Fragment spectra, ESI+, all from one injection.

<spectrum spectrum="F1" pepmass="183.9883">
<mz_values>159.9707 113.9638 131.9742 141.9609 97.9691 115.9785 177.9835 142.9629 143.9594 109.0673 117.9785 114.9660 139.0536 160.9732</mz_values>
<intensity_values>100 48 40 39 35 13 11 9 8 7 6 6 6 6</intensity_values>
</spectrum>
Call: Reads as inorganic or metal-containing ion. Estimated probability 0.80. tR 1.6 min.

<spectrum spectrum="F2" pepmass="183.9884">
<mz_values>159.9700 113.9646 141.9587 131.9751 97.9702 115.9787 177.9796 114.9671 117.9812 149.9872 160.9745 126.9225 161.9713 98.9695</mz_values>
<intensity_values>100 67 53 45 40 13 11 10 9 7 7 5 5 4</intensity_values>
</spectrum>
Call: Reads as inorganic or metal-containing ion. Estimated probability 0.80. tR 1.6 min.

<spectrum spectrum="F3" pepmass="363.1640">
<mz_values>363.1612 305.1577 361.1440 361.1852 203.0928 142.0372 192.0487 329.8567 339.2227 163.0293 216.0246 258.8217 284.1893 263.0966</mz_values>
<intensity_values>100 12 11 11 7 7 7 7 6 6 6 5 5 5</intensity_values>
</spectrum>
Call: No formula scored well. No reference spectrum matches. tR 1.7 min.

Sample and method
Organism or sample type: Homo sapiens
Instrument: maXis
Method: RP C18 LC-MS/MS positive, maXis qTOF
Extract: 90% ethanol
Material: feces (swab extract)
Title: AMG 500 antibiotics 09222016
Repository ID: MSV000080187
